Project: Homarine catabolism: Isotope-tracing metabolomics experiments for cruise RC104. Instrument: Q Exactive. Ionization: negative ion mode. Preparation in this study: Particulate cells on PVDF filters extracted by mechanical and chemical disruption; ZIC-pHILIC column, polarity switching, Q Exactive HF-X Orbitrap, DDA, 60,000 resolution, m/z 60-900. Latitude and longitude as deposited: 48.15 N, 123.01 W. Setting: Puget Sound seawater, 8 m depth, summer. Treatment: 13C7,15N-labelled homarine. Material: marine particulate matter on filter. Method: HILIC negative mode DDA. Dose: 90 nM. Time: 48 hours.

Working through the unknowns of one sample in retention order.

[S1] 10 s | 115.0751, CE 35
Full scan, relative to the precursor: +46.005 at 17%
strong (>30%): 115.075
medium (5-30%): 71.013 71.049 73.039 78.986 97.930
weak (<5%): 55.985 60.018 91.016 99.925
Small ions: 71.049 C4H7O-, 71.013 C3H3O2-. No confident formula. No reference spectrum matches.

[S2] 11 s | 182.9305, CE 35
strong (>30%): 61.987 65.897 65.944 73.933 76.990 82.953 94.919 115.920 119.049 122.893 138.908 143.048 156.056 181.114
Reads as inorganic or metal-containing ion.

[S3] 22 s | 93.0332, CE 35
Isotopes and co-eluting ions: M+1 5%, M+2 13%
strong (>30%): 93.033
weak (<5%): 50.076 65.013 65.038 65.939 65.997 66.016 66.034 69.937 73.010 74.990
Precursor loses CO to 65.038. No confident formula. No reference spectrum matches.

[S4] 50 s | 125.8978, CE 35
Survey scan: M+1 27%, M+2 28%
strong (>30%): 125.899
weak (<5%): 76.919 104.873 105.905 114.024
Reads as inorganic or metal-containing ion.

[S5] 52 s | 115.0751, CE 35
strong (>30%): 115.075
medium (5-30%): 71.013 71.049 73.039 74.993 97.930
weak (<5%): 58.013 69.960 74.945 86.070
Small ions: 71.049 C4H7O-, 71.013 C3H3O2-. No confident formula. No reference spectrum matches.

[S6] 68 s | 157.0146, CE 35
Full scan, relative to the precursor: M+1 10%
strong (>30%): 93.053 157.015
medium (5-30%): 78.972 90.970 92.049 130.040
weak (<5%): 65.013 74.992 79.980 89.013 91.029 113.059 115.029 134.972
Small ions: 92.049 C6H6N-. No confident formula. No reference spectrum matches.

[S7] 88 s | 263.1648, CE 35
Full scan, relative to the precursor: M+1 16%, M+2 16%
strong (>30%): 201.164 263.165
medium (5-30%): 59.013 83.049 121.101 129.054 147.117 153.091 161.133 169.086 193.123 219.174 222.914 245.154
Small ions: 147.117 C11H15-, 129.054 C6H9O3-, 121.101 C9H13-, 83.049 C5H7O-. No confident formula. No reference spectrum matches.

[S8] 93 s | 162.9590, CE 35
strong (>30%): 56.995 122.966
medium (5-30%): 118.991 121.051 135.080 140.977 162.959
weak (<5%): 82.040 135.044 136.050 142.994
No confident formula. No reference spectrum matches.

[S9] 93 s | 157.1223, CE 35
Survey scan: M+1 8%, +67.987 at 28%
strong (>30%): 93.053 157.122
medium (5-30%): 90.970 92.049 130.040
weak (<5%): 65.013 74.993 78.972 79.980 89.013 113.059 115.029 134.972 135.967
No confident formula. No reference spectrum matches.

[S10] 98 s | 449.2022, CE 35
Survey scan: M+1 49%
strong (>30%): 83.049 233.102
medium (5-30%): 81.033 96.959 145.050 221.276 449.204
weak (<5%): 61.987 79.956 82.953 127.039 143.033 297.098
Small ions: 83.049 C5H7O-, 81.033 C5H5O-. No confident formula. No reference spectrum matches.

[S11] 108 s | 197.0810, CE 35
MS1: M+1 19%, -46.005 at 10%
strong (>30%): 153.091 [C9H13O2-] 197.081 [precursor]
weak (<5%): 109.065 125.096 127.039
Ion formula probably C10H13O4-.

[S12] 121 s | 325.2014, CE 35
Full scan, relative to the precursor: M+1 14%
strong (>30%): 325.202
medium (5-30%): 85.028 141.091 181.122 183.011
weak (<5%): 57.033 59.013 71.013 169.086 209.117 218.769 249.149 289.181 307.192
Small ions: 141.091 C8H13O2-, 85.028 C4H5O2-. No confident formula. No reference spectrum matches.

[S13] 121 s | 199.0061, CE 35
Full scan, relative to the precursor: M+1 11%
strong (>30%): 135.044 [C8H7O2-] 199.006 [precursor]
weak (<5%): 57.033 59.013 79.956 85.028 [C4H5O2-] 93.033 [C6H5O-] 97.028 [C5H5O2-] 108.020 111.080 155.107
Tentatively 4-acetylbenzenesulfonic acid, CC(=O)c1ccc(S(=O)(=O)O)cc1 (C8H8O4S, [M-H]-).
Structure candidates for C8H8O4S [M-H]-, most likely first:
4-acetylbenzenesulfonic acid, CC(=O)c1ccc(S(=O)(=O)O)cc1, p=0.62
not listed, p=0.38

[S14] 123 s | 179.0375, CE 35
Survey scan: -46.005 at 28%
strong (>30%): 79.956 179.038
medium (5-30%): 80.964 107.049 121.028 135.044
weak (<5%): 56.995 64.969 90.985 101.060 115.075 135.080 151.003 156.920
Small ions: 115.075 C6H11O2-, 101.060 C5H9O2-. No confident formula. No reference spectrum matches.

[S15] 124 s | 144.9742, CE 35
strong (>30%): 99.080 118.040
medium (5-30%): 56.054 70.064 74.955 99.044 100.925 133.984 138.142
No confident formula. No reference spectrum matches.

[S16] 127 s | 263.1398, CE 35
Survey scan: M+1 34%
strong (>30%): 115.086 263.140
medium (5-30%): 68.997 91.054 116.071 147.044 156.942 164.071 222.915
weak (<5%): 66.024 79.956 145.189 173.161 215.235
Tentative formulas, best first: C14H19N2O3-, score 0.76. Top candidate: [M-H]- of C14H20N2O3. Assuming C14H19N2O3-: main product ions: 164.071 C9H10NO2-, 147.044 C9H7O2-, 116.071 C5H10NO2-, 115.086 C5H11N2O-, 91.054 C7H7-, 68.997 C3HO2-. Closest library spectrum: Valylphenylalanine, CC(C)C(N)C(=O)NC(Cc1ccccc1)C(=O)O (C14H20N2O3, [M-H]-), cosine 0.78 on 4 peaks; too weak to name it.

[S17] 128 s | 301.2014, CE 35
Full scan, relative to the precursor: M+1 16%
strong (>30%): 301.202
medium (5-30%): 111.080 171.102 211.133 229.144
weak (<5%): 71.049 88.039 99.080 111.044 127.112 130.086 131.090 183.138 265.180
Small ions: 127.112 C8H15O-, 111.080 C7H11O-, 111.044 C6H7O2-, 99.080 C6H11O-, 88.039 C3H6NO2-. No confident formula. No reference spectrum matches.

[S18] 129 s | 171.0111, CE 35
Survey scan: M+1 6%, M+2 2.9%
strong (>30%): 171.011 [precursor]
medium (5-30%): 79.956 107.049 [C7H7O-]
weak (<5%): 96.959 127.076 127.112 143.118 153.091
[M-H]- of C7H8O3S, probably p-Toluenesulfonic acid, Cc1ccc(S(=O)(=O)O)cc1. Class: Benzene and substituted derivatives.
Structure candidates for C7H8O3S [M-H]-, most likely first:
p-Toluenesulfonic acid, Cc1ccc(S(=O)(=O)O)cc1, p=0.86
2-Methylbenzenesulfonic acid, Cc1ccccc1S(=O)(=O)O, p=0.05
not listed, p=0.09

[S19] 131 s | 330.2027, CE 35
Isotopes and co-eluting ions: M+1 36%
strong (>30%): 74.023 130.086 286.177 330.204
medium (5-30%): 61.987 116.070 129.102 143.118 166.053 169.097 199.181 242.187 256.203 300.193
Small ions: 143.118 C7H15N2O-, 130.086 C6H12NO2-, 129.102 C6H13N2O-, 116.070 C5H10NO2-. No confident formula. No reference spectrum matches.

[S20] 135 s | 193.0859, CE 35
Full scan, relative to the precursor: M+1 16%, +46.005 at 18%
strong (>30%): 149.096 [C10H13O-]
medium (5-30%): 59.013 [C2H3O2-] 61.028 [C2H5O2-] 80.025 80.964 81.033 [C5H5O-] 105.054 [C4H9O3-] 121.028 [C7H5O2-] 121.065 [C8H9O-] 131.085 [C10H11-] 147.080 [C10H11O-] 149.023 [C8H5O3-] 193.086 [precursor]
weak (<5%): 107.049 [C7H7O-]
Ion formula probably C11H13O3-.

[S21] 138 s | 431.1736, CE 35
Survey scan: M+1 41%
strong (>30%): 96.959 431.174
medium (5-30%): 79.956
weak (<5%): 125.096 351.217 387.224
Tentative formulas, best first: C20H31O8S-, score 0.15. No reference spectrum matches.

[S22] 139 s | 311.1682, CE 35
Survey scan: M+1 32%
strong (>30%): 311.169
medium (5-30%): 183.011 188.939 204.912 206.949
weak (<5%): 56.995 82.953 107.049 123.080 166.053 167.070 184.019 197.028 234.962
Small ions: 123.080 C8H11O-, 107.049 C7H7O-. No confident formula. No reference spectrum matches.

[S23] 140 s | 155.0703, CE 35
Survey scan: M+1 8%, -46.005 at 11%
strong (>30%): 83.049 [C5H7O-] 92.049 111.080 [C7H11O-] 155.070 [precursor]
medium (5-30%): 55.018 [C3H3O-] 57.033 [C3H5O-] 78.972 79.980 81.033 [C5H5O-] 109.065 [C7H9O-] 137.060 [C8H9O2-]
weak (<5%): 69.033 [C4H5O-] 71.013 [C3H3O2-] 111.044 [C6H7O2-]
Ion formula probably C8H11O3-.

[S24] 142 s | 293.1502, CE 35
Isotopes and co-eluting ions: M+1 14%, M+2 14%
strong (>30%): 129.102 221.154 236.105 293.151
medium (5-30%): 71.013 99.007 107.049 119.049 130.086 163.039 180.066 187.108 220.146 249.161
Small ions: 130.086 C6H12NO2-, 129.102 C6H13N2O-, 107.049 C7H7O-, 99.007 C4H3O3-. No confident formula. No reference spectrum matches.

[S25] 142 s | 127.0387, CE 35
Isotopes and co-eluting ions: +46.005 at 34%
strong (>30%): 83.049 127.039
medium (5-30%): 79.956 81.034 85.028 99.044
Precursor loses CO to 99.044, C2H2O to 85.028, CO2 to 83.049, CH2O2 to 81.034. Small ions: 99.044 C5H7O2-, 85.028 C4H5O2-, 83.049 C5H7O-, 81.034 C5H5O-. No confident formula. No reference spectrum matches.

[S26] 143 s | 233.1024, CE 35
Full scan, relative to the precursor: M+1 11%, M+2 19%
strong (>30%): 83.049 [C5H7O-]
medium (5-30%): 81.033 [C5H5O-] 145.050 [C6H9O4-] 233.103 [precursor]
weak (<5%): 127.039
Ion formula probably C10H17O6-. Class: Hydroxy acids and derivatives.
Structure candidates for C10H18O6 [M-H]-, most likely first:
6-[2-(2-hydroxyethoxy)ethoxy]-6-oxohexanoic acid, O=C(O)CCCCC(=O)OCCOCCO, p=0.16
6-(2,4-dihydroxybutoxy)-6-oxohexanoic acid, O=C(O)CCCCC(=O)OCC(O)CCO, p=0.03
not listed, p=0.81

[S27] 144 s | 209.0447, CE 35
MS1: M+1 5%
strong (>30%): 121.028 [C7H5O2-]
medium (5-30%): 209.045 [precursor]
weak (<5%): 120.020
Tentatively 4-[(2-hydroxyethoxy)carbonyl]benzoic acid, O=C(O)c1ccc(C(=O)OCCO)cc1 (C10H10O5, [M-H]-). Class: Benzene and substituted derivatives.
Structure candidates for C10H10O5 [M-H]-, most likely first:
4-[(2-hydroxyethoxy)carbonyl]benzoic acid, O=C(O)c1ccc(C(=O)OCCO)cc1, p=0.51
not listed, p=0.49

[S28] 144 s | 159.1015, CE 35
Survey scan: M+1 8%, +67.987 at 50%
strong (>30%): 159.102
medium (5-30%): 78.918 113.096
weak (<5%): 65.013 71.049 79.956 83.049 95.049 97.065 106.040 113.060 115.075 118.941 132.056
Precursor loses CH2O2 to 113.096, C2H6O to 113.060. Small ions: 115.075 C6H11O2-, 113.096 C7H13O-, 113.060 C6H9O2-, 97.065 C6H9O-, 83.049 C5H7O-, 71.049 C4H7O-. No confident formula. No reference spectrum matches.

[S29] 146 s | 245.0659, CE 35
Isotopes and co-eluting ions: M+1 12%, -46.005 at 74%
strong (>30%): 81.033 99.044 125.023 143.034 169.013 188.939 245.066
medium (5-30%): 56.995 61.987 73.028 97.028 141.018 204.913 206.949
Small ions: 141.018 C6H5O4-, 125.023 C6H5O3-, 99.044 C5H7O2-, 97.028 C5H5O2-, 81.033 C5H5O-, 73.028 C3H5O2-. No confident formula. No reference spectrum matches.
